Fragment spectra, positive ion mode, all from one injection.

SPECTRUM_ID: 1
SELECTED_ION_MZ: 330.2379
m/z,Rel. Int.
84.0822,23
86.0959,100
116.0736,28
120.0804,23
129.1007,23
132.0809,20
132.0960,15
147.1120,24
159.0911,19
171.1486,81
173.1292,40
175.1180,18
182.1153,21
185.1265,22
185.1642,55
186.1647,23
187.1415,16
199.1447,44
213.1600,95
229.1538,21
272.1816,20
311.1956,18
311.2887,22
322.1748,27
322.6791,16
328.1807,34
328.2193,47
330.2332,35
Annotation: Best ion formula, uncertain: C16H32N3O4+. Estimated probability 0.55. Retention time: 154 s.
Ranked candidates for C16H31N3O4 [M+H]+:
Leu-Val-Val, CC(C)CC(N)C(=O)NC(C(=O)NC(C(=O)O)C(C)C)C(C)C: 0.14
Ile-Val-Val, CCC(C)C(N)C(=O)NC(C(=O)NC(C(=O)O)C(C)C)C(C)C: 0.08
not listed: 0.78
Fragment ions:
229.1538 C11H21N2O3+
213.1600 C11H21N2O2+
199.1447 C10H19N2O2+
185.1642 C10H21N2O+
173.1292 C8H17N2O2+
171.1486 C9H19N2O+
159.0911 C10H11N2+
147.1120 C6H15N2O2+
132.0809 C9H10N+
129.1007 C6H13N2O+
120.0804 C8H10N+
86.0959 C5H12N+

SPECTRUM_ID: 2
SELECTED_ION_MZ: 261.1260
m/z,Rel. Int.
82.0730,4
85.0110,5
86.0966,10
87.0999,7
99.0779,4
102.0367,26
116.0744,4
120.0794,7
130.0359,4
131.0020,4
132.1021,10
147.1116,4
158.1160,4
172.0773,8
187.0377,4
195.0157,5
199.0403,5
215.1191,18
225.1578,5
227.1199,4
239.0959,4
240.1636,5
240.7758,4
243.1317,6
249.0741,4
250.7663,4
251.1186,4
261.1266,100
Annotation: Ion C11H21N2O3S+, likely [M+H]+ of C11H20N2O3S; structure open. Retention time: 162 s.

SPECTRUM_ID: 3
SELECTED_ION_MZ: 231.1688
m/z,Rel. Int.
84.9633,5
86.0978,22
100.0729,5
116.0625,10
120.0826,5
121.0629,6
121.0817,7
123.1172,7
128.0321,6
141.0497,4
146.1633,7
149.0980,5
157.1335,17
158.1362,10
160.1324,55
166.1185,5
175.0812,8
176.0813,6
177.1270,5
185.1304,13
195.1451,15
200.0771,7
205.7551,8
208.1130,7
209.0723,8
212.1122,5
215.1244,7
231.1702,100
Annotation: Ion C11H23N2O3+, likely [M+H]+ of C11H22N2O3; structure open. Retention time: 165 s.

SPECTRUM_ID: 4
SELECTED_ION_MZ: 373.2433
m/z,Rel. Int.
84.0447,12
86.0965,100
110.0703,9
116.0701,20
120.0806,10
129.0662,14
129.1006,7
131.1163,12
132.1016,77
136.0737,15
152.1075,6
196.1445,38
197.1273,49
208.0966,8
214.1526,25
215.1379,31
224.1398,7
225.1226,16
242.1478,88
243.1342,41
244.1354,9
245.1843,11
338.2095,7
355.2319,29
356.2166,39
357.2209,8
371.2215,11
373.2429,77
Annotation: Tentatively Gln-Leu-Ile, CCC(C)C(NC(=O)C(CC(C)C)NC(=O)C(N)CCC(N)=O)C(=O)O or a related isomer (C17H32N4O5, [M+H]+). Estimated probability 0.51. Retention time: 159 s.
Fragment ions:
373.2429 C17H33N4O5+ precursor
356.2166 C17H30N3O5+ loss of NH3
355.2319 C17H31N4O4+ loss of H2O
245.1843 C12H25N2O3+
243.1342 C11H19N2O4+
242.1478 C11H20N3O3+
225.1226 C11H17N2O3+
224.1398 C11H18N3O2+
215.1379 C10H19N2O3+
197.1273 C10H17N2O2+
196.1445 C10H18N3O+
152.1075 C9H14NO+
132.1016 C6H14NO2+
129.0662 C5H9N2O2+
120.0806 C8H10N+
116.0701 C5H10NO2+
110.0703 C5H8N3+
86.0965 C5H12N+
84.0447 C4H6NO+

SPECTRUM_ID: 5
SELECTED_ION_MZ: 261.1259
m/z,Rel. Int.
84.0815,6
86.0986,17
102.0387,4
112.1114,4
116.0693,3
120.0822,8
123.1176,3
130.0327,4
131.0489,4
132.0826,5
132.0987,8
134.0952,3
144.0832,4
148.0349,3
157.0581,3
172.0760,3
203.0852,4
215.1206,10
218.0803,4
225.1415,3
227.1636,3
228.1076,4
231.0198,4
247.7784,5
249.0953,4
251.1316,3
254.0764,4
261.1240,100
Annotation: Best ion formula, uncertain: C11H21N2O3S+. This scan alone may not settle the call. Retention time: 160 s.

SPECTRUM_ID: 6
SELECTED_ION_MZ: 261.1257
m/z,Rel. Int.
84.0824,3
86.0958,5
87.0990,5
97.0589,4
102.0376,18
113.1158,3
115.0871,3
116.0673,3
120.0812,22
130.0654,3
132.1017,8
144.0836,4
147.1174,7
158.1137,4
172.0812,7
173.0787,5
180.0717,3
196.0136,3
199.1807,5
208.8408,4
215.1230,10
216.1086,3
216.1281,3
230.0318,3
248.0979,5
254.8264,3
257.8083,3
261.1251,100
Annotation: Best ion formula, uncertain: C11H21N2O3S+. Retention time: 159 s.

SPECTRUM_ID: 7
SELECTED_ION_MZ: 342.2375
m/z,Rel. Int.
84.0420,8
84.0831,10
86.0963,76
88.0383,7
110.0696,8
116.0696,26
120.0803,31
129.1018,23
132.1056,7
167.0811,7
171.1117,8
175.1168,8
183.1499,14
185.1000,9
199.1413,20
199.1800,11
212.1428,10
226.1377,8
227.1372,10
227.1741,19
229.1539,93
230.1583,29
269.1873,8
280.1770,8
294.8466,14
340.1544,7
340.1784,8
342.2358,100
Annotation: [M+H]+ of C17H31N3O4; probably diprotin A, CCC(C)C(N)C(=O)N1CCCC1C(=O)NC(C(=O)O)C(C)CC or a near isomer. Class: Carboxylic acids and derivatives. Estimated probability 0.86. Retention time: 159 s.
Ranked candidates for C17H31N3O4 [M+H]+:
diprotin A, CCC(C)C(N)C(=O)N1CCCC1C(=O)NC(C(=O)O)C(C)CC: 0.30
Leu-Pro-Ile, CCC(C)C(NC(=O)C1CCCN1C(=O)C(N)CC(C)C)C(=O)O: 0.06
Ile-Pro-Leu, CCC(C)C(N)C(=O)N1CCCC1C(=O)NC(CC(C)C)C(=O)O: 0.04
Leu-Pro-Leu, CC(C)CC(N)C(=O)N1CCCC1C(=O)NC(CC(C)C)C(=O)O: 0.03
not listed: 0.57
Fragment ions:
342.2358 C17H32N3O4+ precursor
229.1539 C11H21N2O3+
227.1741 C12H23N2O2+
227.1372 C11H19N2O3+
212.1428 C15H18N+
199.1800 C11H23N2O+
183.1499 C10H19N2O+
171.1117 C8H15N2O2+
167.0811 C8H11N2O2+
129.1018 C6H13N2O+
120.0803 C8H10N+
116.0696 C5H10NO2+
88.0383 C3H6NO2+
86.0963 C5H12N+

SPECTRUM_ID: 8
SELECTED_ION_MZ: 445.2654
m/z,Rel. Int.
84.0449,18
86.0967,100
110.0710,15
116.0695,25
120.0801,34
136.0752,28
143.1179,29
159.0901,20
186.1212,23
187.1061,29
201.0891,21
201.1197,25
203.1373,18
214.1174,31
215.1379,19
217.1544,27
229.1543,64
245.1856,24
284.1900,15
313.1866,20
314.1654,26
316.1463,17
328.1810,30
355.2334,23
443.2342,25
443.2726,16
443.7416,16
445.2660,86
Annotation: Ion C20H37N4O7+, likely [M+H]+ of C20H36N4O7; structure open. This scan alone may not settle the call. Estimated probability 0.75. Retention time: 158 s.
Fragment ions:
445.2660 C20H37N4O7+ precursor
355.2334 C17H31N4O4+ loss of C3H6O3
313.1866 C14H25N4O4+
245.1856 C12H25N2O3+
229.1543 C11H21N2O3+
217.1544 C10H21N2O3+
215.1379 C10H19N2O3+
214.1174 C9H16N3O3+
203.1373 C9H19N2O3+
187.1061 C8H15N2O3+
159.0901 C10H11N2+
143.1179 C7H15N2O+
136.0752 C8H10NO+
120.0801 C8H10N+
116.0695 C5H10NO2+
110.0710 C5H8N3+
86.0967 C5H12N+
84.0449 C4H6NO+

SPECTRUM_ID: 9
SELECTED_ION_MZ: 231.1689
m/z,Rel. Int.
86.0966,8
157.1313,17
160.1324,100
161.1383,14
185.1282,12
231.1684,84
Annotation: Ion C11H23N2O3+, likely [M+H]+ of C11H22N2O3; structure open. Class: Carboxylic acids and derivatives. This scan alone may not settle the call. Estimated probability 0.93. Retention time: 162 s.
Ranked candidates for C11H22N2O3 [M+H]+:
CCOC(=O)C(CC(C)C)NC(=O)C(C)N: 0.30
ethyl 2-[[(2S)-2-aminopropanoyl]amino]-3-methylpentanoate, CCOC(=O)C(NC(=O)C(C)N)C(C)CC: 0.13
not listed: 0.57
Fragment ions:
231.1684 C11H23N2O3+ precursor
185.1282 C9H17N2O2+ loss of C2H6O
160.1324 C8H18NO2+ loss of C3H5NO
86.0966 C5H12N+

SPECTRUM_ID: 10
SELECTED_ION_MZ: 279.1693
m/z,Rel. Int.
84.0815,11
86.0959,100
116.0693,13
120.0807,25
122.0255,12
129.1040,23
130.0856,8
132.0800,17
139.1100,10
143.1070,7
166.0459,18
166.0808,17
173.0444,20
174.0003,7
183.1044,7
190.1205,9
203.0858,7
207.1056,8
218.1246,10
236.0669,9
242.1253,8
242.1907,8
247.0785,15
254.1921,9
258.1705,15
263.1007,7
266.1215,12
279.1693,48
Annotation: Tentatively H-Ile-Phe, CCC(C)C(N)C(=O)NC(Cc1ccccc1)C(=O)O or a related isomer (C15H22N2O3, [M+H]+). Class: Carboxylic acids and derivatives. Estimated probability 0.56. Retention time: 154 s.
Ranked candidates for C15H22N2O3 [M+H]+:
H-Leu-Phe-OH, CC(C)CC(N)C(=O)NC(Cc1ccccc1)C(=O)O: 0.30
H-Ile-Phe, CCC(C)C(N)C(=O)NC(Cc1ccccc1)C(=O)O: 0.04
not listed: 0.66
Fragment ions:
279.1693 C15H23N2O3+ precursor
143.1070 C8H15O2+
132.0800 C9H10N+
130.0856 C6H12NO2+
120.0807 C8H10N+
116.0693 C5H10NO2+
86.0959 C5H12N+
84.0815 C5H10N+

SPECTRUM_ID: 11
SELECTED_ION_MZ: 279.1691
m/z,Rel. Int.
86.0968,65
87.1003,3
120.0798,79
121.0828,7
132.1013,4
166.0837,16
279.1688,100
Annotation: Tentatively H-Phe-Leu-OH, CC(C)CC(NC(=O)C(N)Cc1ccccc1)C(=O)O or a related isomer (C15H22N2O3, [M+H]+). Class: Carboxylic acids and derivatives. Estimated probability 0.54. Retention time: 161 s.
Fragment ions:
279.1688 C15H23N2O3+ precursor
132.1013 C6H14NO2+
120.0798 C8H10N+
86.0968 C5H12N+

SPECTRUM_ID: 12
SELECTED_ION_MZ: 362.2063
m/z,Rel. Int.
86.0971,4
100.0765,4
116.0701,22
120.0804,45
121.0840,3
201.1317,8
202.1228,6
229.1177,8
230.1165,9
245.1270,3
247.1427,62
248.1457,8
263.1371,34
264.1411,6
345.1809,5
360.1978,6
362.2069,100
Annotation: Tentatively Val-Phe-Pro, CC(C)C(N)C(=O)NC(Cc1ccccc1)C(=O)N1CCCC1C(=O)O or a related isomer (C19H27N3O4, [M+H]+). Class: Carboxylic acids and derivatives. Estimated probability 0.52. Retention time: 157 s.
Fragment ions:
362.2069 C19H28N3O4+ precursor
345.1809 C19H25N2O4+ loss of NH3
263.1371 C14H19N2O3+ loss of C5H9NO
247.1427 C14H19N2O2+
245.1270 C14H17N2O2+
230.1165 C14H16NO2+
229.1177 C10H17N2O4+
202.1228 C13H16NO+
120.0804 C8H10N+
116.0701 C5H10NO2+
100.0765 C5H10NO+
86.0971 C5H12N+

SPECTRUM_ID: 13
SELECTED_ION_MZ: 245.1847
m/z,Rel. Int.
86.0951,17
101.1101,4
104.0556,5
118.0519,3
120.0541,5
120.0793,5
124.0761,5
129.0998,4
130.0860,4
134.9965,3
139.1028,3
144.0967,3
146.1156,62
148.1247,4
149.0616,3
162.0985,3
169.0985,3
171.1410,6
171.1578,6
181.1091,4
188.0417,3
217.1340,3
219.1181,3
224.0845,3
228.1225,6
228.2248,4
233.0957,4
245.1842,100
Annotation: Ion formula C12H25N2O3+; adduct and structure open. This scan alone may not settle the call. Retention time: 161 s.

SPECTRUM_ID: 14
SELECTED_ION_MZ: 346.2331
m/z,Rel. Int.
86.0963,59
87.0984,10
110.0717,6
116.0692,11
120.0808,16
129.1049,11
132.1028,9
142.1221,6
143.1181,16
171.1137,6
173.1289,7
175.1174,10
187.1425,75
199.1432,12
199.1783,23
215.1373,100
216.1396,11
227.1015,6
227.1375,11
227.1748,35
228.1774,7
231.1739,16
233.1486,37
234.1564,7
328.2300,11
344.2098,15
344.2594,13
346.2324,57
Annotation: Tentatively Ile-Thr-Leu, CCC(C)C(N)C(=O)NC(C(=O)NC(CC(C)C)C(=O)O)C(C)O or a related isomer (C16H31N3O5, [M+H]+). Class: Polypeptides. Estimated probability 0.50. Retention time: 159 s.
Fragment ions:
346.2324 C16H32N3O5+ precursor
233.1486 C10H21N2O4+
231.1739 C14H21N3+•
227.1748 C12H23N2O2+
227.1375 C11H19N2O3+
215.1373 C10H19N2O3+
199.1432 C10H19N2O2+
187.1425 C9H19N2O2+
173.1289 C8H17N2O2+
143.1181 C7H15N2O+
142.1221 C8H16NO+
132.1028 C6H14NO2+
120.0808 C8H10N+
116.0692 C5H10NO2+
110.0717 C5H8N3+
86.0963 C5H12N+

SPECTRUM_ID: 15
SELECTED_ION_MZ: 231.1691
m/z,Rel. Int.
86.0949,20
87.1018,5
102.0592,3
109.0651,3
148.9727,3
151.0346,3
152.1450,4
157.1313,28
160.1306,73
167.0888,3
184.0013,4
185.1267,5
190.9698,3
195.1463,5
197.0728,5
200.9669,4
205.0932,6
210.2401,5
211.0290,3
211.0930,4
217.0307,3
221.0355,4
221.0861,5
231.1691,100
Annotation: Ion formula C11H23N2O3+; adduct and structure open. This scan alone may not settle the call. Much of the strong signal is not assigned to this ion. Retention time: 162 s.

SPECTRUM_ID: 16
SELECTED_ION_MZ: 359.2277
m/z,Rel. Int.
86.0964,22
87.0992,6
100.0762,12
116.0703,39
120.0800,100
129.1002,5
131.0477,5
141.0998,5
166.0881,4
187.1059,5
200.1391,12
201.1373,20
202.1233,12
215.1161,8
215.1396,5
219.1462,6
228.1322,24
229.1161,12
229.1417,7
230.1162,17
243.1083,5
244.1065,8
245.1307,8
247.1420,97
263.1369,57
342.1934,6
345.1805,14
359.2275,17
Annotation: Best ion formula, uncertain: C16H31N4O5+. Estimated probability 0.59. Retention time: 158 s.
Fragment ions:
359.2275 C16H31N4O5+ precursor
263.1369 C14H19N2O3+ loss of C2H12N2O2
247.1420 C14H19N2O2+
243.1083 C9H15N4O4+
230.1162 C14H16NO2+
229.1161 C10H17N2O4+
228.1322 C10H18N3O3+
215.1396 C10H19N2O3+
215.1161 C13H15N2O+
202.1233 C13H16NO+
201.1373 C13H17N2+
200.1391 C9H18N3O2+
187.1059 C8H15N2O3+
120.0800 C8H10N+
116.0703 C5H10NO2+
100.0762 C5H10NO+
86.0964 C5H12N+

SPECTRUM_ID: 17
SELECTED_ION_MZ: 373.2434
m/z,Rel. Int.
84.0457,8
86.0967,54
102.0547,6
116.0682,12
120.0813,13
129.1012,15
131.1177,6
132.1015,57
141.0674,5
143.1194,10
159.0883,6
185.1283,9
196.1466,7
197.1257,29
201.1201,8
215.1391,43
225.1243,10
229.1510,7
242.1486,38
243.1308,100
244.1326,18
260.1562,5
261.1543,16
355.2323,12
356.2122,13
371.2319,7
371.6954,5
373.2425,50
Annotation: Ion C17H33N4O5+, likely [M+H]+ of C17H32N4O5; structure open. Estimated probability 0.98. Retention time: 160 s.
Fragment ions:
373.2425 C17H33N4O5+ precursor
355.2323 C17H31N4O4+ loss of H2O
261.1543 C10H21N4O4+
242.1486 C11H20N3O3+
225.1243 C11H17N2O3+
215.1391 C10H19N2O3+
185.1283 C9H17N2O2+
132.1015 C6H14NO2+
131.1177 C6H15N2O+
129.1012 C6H13N2O+
120.0813 C8H10N+
102.0547 C4H8NO2+
86.0967 C5H12N+

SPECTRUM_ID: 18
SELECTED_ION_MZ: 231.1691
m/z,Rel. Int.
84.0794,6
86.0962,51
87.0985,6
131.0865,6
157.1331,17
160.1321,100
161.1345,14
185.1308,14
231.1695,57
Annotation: Ion C11H23N2O3+, likely [M+H]+ of C11H22N2O3; structure open. This scan alone may not settle the call. Estimated probability 0.76. Retention time: 163 s.
Fragment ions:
231.1695 C11H23N2O3+ precursor
160.1321 C8H18NO2+ loss of C3H5NO
157.1331 C8H17N2O+ loss of C3H6O2
86.0962 C5H12N+
84.0794 C5H10N+

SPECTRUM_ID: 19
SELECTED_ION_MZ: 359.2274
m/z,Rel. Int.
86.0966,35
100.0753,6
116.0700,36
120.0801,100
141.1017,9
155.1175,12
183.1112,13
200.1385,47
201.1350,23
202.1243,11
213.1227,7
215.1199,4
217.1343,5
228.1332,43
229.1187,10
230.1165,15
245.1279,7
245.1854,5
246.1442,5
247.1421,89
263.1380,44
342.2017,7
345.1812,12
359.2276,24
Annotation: Best ion formula, uncertain: C16H31N4O5+. Estimated probability 0.59. Retention time: 156 s.
Fragment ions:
359.2276 C16H31N4O5+ precursor
342.2017 C16H28N3O5+ loss of NH3
263.1380 C14H19N2O3+ loss of C2H12N2O2
247.1421 C14H19N2O2+
246.1442 C10H20N3O4+
245.1854 C12H25N2O3+
245.1279 C14H17N2O2+
230.1165 C14H16NO2+
229.1187 C10H17N2O4+
228.1332 C10H18N3O3+
217.1343 C13H17N2O+
213.1227 C10H17N2O3+
201.1350 C8H17N4O2+
200.1385 C9H18N3O2+
183.1112 C9H15N2O2+
155.1175 C8H15N2O+
141.1017 C7H13N2O+
120.0801 C8H10N+
116.0700 C5H10NO2+
100.0753 C5H10NO+
86.0966 C5H12N+

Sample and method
Sample origin: Mus musculus
Instrument: maXis
Preparation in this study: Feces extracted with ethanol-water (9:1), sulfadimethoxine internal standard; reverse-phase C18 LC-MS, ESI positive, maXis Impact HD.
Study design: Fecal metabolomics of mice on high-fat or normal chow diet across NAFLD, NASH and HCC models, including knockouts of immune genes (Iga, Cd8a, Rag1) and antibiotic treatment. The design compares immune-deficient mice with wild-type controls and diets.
Antibiotics: none
Material: feces
Strain: C57Bl/6
Health: NASH, obesity, HCC
Extract: ethanol-water (9:1)
Time: 11 months
Genotype: wild type
Treatment: high-fat diet
Method: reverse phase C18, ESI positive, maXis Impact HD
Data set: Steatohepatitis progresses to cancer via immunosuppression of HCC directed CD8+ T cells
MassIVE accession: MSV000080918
